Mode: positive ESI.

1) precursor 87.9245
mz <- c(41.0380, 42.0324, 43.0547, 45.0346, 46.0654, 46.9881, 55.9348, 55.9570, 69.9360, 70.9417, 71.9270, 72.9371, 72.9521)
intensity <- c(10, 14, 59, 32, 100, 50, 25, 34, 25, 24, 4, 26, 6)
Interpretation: Unknown.

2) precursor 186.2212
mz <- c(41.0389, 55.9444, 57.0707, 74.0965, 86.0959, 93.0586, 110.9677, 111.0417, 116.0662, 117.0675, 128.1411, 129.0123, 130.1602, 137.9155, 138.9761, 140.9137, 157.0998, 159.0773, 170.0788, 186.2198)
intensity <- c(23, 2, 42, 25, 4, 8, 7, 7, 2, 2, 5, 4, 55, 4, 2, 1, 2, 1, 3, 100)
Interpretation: Tentative composition C12H28N+. The call may need more than this one scan.
Peak assignments: 41.0389 = C3H5+ | 57.0707 = C4H9+ | 74.0965 = C4H12N+ | 86.0959 = C5H12N+ | 186.2198 = C12H28N+ (precursor)

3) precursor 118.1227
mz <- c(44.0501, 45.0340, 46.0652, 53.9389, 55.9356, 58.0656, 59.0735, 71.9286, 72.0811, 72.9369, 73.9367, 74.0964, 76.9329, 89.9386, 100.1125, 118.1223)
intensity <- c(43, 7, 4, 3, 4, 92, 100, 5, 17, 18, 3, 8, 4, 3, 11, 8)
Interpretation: Likely N,N-Diethylethanolamine, CCN(CC)CCO (C6H15NO, [M+H]+). Class: Organonitrogen compounds.
Peak assignments: 44.0501 = C2H6N+ loss of C4H10O | 45.0340 = C2H5O+ loss of C4H11N | 58.0656 = C3H8N+ loss of C3H8O | 72.0811 = C4H10N+ loss of C2H6O | 74.0964 = C4H12N+ loss of C2H4O | 100.1125 = C6H14N+ loss of H2O | 118.1223 = C6H16NO+ (precursor)
Ranked candidates for C6H15NO [M+H]+: 79% N,N-Diethylethanolamine, CCN(CC)CCO | 21% none of these

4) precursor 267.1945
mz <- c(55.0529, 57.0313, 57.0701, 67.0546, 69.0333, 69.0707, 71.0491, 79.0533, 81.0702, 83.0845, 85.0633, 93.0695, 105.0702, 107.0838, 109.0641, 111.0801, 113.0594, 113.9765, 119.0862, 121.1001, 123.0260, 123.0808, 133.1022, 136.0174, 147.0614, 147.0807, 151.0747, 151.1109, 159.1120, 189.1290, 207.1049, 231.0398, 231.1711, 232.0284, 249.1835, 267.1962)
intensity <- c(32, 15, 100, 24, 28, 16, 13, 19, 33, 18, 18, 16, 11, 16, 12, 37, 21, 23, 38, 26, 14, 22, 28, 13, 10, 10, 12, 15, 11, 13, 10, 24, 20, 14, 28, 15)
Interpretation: Tentative composition C16H27O3+.
Peak assignments: 57.0701 = C4H9+ | 67.0546 = C5H7+ | 69.0333 = C4H5O+ | 71.0491 = C4H7O+ | 79.0533 = C6H7+ | 81.0702 = C6H9+ | 83.0845 = C6H11+ | 93.0695 = C7H9+ | 105.0702 = C8H9+ | 109.0641 = C7H9O+ | 111.0801 = C7H11O+ | 113.0594 = C6H9O2+ | 119.0862 = C9H11+ | 121.1001 = C9H13+ | 123.0808 = C8H11O+ | 151.0747 = C9H11O2+ | 151.1109 = C10H15O+ | 249.1835 = C16H25O2+ loss of H2O | 267.1962 = C16H27O3+ (precursor)

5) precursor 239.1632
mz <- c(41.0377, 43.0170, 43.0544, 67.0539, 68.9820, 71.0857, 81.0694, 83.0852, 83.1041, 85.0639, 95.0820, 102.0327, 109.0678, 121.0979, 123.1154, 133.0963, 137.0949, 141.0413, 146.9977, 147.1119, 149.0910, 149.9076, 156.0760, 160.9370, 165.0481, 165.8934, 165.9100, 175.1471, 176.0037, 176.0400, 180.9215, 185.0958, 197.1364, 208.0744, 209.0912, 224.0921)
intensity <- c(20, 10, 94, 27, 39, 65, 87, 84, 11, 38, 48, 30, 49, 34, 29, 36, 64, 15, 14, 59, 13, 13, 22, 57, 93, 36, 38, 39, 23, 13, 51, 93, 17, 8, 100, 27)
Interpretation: Precursor loses CH2O2 + H2O to 175.1471. By mass alone: 83.0852 C6H11+, 81.0694 C6H9+, 71.0857 C5H11+, 67.0539 C5H7+, 43.0544 C3H7+.

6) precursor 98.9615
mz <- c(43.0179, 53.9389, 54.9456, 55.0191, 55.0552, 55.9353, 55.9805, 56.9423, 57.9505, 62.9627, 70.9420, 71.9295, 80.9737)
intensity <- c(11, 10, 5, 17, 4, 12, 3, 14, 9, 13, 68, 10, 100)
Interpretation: Reads as inorganic or metal-containing ion.

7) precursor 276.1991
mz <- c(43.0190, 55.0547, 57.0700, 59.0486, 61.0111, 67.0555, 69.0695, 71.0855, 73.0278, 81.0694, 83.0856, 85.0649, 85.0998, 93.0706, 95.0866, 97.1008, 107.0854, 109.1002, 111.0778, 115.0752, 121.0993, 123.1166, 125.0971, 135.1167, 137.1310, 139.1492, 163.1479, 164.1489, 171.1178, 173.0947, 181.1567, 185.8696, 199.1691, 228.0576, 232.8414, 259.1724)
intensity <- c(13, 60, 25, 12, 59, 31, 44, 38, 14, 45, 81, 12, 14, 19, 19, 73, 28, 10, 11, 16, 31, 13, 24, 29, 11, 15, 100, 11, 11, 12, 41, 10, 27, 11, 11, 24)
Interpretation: Tentative formulas, best first: C14H30NO2S+ 0.67. If right, neutral C14H29NO2S, [M+H]+. Under C14H30NO2S+: assigned ions: 259.1724 C14H27O2S+, 199.1691 C12H23O2+, 163.1479 C12H19+, 135.1167 C10H15+, 123.1166 C9H15+, 115.0752 C6H11O2+, 109.1002 C8H13+, 107.0854 C8H11+, 97.1008 C7H13+, 93.0706 C7H9+, 85.0649 C5H9O+, 83.0856 C6H11+, 81.0694 C6H9+, 73.0278 C3H5O2+, 71.0855 C5H11+, 69.0695 C5H9+, 61.0111 C2H5S+, 59.0486 C3H7O+, 57.0700 C4H9+, 55.0547 C4H7+. Precursor loses NH3 to 259.1724.

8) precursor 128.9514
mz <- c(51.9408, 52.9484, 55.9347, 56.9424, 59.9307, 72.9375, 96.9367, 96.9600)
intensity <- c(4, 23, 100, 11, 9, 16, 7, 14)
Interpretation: Reads as inorganic or metal-containing ion.

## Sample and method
Source: Homo sapiens
Acquired on: 6545 Q-TOF LC/MS
Title: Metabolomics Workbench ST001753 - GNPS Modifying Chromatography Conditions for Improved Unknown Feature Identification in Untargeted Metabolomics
